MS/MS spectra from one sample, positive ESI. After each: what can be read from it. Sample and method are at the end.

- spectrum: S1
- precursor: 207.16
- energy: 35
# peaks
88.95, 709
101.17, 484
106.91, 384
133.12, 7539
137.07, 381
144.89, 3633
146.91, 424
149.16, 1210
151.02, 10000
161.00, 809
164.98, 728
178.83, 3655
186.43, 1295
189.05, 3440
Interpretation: Best ion formula, uncertain: C10H23O4+. The call may need more than this one scan. It comes off at 6.2 min.

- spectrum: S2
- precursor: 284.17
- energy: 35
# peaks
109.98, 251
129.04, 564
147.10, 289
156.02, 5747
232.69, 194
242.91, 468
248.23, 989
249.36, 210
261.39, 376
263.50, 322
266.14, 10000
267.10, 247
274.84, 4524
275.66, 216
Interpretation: Best ion formula, uncertain: C11H26NO7+. The call may need more than this one scan. It comes off at 9.1 min.

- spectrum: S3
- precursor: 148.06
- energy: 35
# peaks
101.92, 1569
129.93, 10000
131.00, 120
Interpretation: Best ion formula, uncertain: C5H10NO4+. The call may need more than this one scan. It comes off at 12.0 min.

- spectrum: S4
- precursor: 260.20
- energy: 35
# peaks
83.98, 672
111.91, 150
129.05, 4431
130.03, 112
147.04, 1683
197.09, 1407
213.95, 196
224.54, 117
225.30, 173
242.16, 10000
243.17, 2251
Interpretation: Best ion formula, uncertain: C12H26N3O3+. The call may need more than this one scan. It comes off at 12.0 min.

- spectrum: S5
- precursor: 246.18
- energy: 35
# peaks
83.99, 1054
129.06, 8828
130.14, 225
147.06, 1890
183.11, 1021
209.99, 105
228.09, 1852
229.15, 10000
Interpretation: Best ion formula, uncertain: C11H24N3O3+. The call may need more than this one scan. It comes off at 12.0 min.

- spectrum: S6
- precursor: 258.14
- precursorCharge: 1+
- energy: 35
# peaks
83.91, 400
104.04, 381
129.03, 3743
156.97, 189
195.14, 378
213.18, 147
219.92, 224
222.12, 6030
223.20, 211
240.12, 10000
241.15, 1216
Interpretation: Best ion formula, uncertain: C11H20N3O4+. The call may need more than this one scan. The spectrum may be mixed. It comes off at 12.2 min.

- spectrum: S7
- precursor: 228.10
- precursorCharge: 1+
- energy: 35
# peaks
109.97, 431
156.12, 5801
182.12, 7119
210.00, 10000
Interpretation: Best ion formula, uncertain: C9H14N3O4+. The call may need more than this one scan. It comes off at 12.3 min.

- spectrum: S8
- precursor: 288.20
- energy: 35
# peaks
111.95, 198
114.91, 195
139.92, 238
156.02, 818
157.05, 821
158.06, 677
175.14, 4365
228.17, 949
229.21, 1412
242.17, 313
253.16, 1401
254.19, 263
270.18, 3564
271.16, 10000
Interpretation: Best ion formula, uncertain: C12H26N5O3+. The call may need more than this one scan. It comes off at 12.5 min.

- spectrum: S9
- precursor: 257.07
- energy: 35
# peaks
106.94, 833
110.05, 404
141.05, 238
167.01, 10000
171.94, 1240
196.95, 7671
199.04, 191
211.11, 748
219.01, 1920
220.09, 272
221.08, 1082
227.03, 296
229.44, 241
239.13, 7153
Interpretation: Best ion formula, uncertain: C8H14N2NaO6+. The call may need more than this one scan. It comes off at 12.6 min.

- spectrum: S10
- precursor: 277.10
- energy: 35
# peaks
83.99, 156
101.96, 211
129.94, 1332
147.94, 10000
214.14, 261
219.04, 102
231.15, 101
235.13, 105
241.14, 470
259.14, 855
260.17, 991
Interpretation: Best ion formula, uncertain: C10H17N2O7+. The call may need more than this one scan. It comes off at 12.6 min.

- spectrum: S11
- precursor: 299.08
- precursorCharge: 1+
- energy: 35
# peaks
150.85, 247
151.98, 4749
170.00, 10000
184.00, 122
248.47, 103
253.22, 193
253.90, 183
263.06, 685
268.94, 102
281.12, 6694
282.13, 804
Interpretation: Best ion formula, uncertain: C10H16N2NaO7+. The call may need more than this one scan. It comes off at 12.7 min.
Candidates for C10H16N2O7 [M+Na]+, with the chance of each: .gamma.-Glutamyl-L-glutamic Acid, NC(CCC(=O)NC(CCC(=O)O)C(=O)O)C(=O)O: 0.37; Glu-glu, NC(CCC(=O)O)C(=O)NC(CCC(=O)O)C(=O)O: 0.12; not listed: 0.51

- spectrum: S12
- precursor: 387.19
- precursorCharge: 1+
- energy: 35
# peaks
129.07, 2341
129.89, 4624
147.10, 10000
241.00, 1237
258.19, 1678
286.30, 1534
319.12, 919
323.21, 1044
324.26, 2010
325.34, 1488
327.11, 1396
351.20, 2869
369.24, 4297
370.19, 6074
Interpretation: Best ion formula, uncertain: C16H27N4O7+. The call may need more than this one scan. It comes off at 12.9 min.

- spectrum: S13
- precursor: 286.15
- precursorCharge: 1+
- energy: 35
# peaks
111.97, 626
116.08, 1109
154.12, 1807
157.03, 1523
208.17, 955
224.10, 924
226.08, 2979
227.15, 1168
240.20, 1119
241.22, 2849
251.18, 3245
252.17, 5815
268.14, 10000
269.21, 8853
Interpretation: Best ion formula, uncertain: C11H20N5O4+. The call may need more than this one scan. It comes off at 12.9 min.

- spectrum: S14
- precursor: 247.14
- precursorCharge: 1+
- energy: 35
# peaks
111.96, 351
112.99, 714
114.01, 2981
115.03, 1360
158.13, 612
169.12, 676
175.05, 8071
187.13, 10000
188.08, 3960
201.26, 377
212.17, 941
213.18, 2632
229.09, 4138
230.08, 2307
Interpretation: Best ion formula, uncertain: C9H19N4O4+. The call may need more than this one scan. It comes off at 13.0 min.

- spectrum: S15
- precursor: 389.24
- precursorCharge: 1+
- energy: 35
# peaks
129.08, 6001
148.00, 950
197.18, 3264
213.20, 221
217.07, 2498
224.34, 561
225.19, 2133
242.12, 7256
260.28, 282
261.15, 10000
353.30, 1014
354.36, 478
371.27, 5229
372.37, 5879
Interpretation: Likely formula C17H32N4O6 ([M+H]+, ion C17H33N4O6+). The call may need more than this one scan. It comes off at 13.0 min.

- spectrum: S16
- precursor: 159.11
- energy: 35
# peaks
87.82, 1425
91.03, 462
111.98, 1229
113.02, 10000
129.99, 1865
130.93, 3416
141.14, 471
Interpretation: Best ion formula, uncertain: C7H15N2O2+. The call may need more than this one scan. It comes off at 13.1 min.

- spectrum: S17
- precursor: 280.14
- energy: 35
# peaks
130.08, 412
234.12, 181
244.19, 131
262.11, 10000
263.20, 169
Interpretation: Best ion formula, uncertain: C11H22NO7+. The call may need more than this one scan. It comes off at 13.2 min.

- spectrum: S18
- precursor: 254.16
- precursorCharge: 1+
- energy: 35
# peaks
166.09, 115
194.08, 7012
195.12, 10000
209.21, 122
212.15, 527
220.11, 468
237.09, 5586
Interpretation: Best ion formula, uncertain: C11H20N5O2+. The call may need more than this one scan. It comes off at 13.4 min.

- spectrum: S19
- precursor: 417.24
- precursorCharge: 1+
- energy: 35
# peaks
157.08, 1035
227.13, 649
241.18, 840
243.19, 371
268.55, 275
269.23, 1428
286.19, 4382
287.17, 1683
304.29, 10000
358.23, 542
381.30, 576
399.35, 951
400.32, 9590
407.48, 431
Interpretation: Best ion formula, uncertain: C17H33N6O6+. The call may need more than this one scan. It comes off at 13.4 min.

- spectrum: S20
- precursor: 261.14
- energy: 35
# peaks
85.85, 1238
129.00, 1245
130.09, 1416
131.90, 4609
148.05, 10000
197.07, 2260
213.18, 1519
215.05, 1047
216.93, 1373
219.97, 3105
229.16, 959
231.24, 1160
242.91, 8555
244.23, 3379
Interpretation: Best ion formula, uncertain: C11H21N2O5+. The call may need more than this one scan. It comes off at 13.6 min.

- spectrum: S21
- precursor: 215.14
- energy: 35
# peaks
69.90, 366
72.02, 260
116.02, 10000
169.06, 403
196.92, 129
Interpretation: Best ion formula, uncertain: C10H19N2O3+. The call may need more than this one scan. It comes off at 13.6 min.

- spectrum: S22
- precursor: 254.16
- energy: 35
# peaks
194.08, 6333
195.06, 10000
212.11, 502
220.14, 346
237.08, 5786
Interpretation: Best ion formula, uncertain: C11H20N5O2+. The call may need more than this one scan. It comes off at 13.7 min.

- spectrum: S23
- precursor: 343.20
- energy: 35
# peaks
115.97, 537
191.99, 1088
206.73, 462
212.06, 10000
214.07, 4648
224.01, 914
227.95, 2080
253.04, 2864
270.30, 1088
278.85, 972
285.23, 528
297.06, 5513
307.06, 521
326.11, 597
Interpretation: Best ion formula, uncertain: C15H27N4O5+. The call may need more than this one scan. It comes off at 13.9 min.

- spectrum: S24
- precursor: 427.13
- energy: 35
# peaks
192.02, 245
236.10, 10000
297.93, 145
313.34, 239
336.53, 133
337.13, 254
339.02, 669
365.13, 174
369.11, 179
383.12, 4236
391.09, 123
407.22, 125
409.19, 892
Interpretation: Best ion formula, uncertain: C17H23N4O7S+. The call may need more than this one scan. It comes off at 14.6 min.

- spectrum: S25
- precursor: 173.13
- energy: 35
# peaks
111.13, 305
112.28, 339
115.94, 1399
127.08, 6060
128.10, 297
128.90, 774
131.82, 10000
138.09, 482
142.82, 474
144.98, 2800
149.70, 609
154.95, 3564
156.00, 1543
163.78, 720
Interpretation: Best ion formula, uncertain: C8H17N2O2+. The call may need more than this one scan. It comes off at 14.8 min.

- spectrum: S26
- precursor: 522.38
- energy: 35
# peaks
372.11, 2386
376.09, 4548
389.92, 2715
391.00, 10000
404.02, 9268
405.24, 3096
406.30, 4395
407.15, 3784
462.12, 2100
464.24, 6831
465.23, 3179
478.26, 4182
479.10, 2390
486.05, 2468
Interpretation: Best ion formula, uncertain: C30H52NO6+. The call may need more than this one scan. It comes off at 14.8 min.

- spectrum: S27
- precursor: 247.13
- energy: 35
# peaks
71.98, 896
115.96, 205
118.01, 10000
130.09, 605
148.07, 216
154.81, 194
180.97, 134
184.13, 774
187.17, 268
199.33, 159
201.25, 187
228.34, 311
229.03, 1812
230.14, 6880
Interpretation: Best ion formula, uncertain: C10H19N2O5+. The call may need more than this one scan. It comes off at 16.0 min.

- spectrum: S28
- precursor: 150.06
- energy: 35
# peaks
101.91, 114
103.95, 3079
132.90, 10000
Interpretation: Best ion formula, uncertain: C5H12NO2S+. The call may need more than this one scan. It comes off at 16.2 min.

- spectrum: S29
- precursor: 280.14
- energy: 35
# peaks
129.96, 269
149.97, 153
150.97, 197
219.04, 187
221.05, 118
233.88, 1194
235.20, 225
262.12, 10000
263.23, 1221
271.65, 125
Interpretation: Best ion formula, uncertain: C11H22NO7+. The call may need more than this one scan. It comes off at 18.7 min.

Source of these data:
Listed for the study as a whole: food metagenome, blank sample
Mass spectrometer: LTQ-FT (Thermo Fisher Scientific)
Sample: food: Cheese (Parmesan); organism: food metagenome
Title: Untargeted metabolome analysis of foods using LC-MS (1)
